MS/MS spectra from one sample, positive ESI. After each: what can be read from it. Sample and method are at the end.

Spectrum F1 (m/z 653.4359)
{119.087, 125} C9H11+;
{133.063, 8};
{133.089, 15};
{184.075, 18};
{385.292, 6};
{413.280, 13};
{519.366, 22};
{529.477, 106};
{533.385, 15} C32H53O6+;
{595.490, 56};
{653.438, 999} precursor
-> Ion formula probably C40H61O7+. This ion alone may not settle the call. (p = 0.64). Elutes at 324 s.

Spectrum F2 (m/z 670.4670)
{119.086, 197} C9H11+;
{385.301, 30};
{413.326, 30};
{515.374, 30};
{519.365, 56} C31H51O6+;
{533.377, 78};
{653.439, 999} C40H61O7+ (NH3 lost);
{670.466, 559} precursor
-> Ion C40H64NO7+, likely [M+NH4]+ of C40H60O7; structure open. (p = 0.79). Elutes at 324 s.
Possible structures for C40H60O7 [M+NH4]+ (probability): CCCCCCCCCCCCCCCCCC(=O)OCC(O)C1OC(c2ccc(C)cc2)OC2COC(c3ccc(C)cc3)OC21, p=0.30 | CCCCCCCCCCCCCCCCCC(=O)OCC(O)C1OC(c2ccc(C)c(C)c2)OC2COC(c3ccccc3)OC21 (in silico), p=0.03 | CCCCCCCCCCCCCCCC(=O)OCC(O)C1OC(c2ccc(CC)cc2)OC2COC(c3ccc(CC)cc3)OC21 (in silico), p=0.03 | not listed, p=0.64

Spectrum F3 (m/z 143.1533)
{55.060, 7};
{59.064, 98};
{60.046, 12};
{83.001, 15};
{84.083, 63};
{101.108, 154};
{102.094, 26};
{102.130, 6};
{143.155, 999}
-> Ion C8H19N2+, likely [M+H]+ of C8H18N2; structure open. Elutes at 326 s.

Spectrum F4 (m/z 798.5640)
{149.023, 20} C8H5O3+;
{167.034, 8} C8H7O4+;
{184.074, 109} C5H15NO4P+;
{279.163, 8};
{391.286, 104} C24H39O4+;
{615.485, 9};
{713.537, 10};
{739.481, 18};
{770.520, 6};
{780.574, 8};
{798.559, 999} precursor
-> Likely the lipid PC 36:4;O (C44H80NO9P, [M+H]+). (p = 0.74). Elutes at 328 s.

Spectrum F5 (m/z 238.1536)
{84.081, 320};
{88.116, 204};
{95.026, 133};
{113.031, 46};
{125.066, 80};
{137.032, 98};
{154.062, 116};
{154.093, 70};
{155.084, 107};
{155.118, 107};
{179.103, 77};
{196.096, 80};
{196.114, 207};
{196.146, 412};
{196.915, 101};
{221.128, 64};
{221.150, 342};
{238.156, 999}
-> Mass differences fit NH3 to 221.128. Small ions: 84.081 C5H10N+. Elutes at 328 s.

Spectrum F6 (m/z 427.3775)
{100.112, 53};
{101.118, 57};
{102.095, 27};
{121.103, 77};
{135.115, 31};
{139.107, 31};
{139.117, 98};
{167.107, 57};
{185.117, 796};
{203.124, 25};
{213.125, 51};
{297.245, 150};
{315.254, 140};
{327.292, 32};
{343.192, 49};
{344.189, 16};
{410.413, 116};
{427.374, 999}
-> Formula candidates: C26H51O4+ (score 0.77, explains 49%). The first would be C26H50O4 as [M+H]+. If C26H51O4+: fragments: 315.254 C18H35O4+, 297.245 C18H33O3+, 185.117 C10H17O3+, 167.107 C10H15O2+, 121.103 C9H13+. Elutes at 329 s.

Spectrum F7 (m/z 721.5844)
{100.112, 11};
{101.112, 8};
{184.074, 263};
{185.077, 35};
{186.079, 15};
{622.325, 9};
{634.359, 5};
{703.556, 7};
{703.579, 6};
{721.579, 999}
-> Formula candidates: C39H82N2O7P+ (score 0.15, explains 81%). Elutes at 330 s.

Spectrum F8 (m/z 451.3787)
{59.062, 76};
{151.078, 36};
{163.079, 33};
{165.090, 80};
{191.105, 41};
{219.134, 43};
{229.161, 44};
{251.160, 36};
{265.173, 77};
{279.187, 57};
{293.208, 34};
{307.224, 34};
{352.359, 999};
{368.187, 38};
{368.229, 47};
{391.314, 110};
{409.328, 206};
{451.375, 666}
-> Ion formula probably C28H51O4+. A better scan would help confirm this. Much of the strong signal is not assigned to this ion. Elutes at 331 s.

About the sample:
Organism or sample type: Homo sapiens
Material: plasma
Clinical group: scleroderma with PAH
Method: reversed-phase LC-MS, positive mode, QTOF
Treatment: rest
Project: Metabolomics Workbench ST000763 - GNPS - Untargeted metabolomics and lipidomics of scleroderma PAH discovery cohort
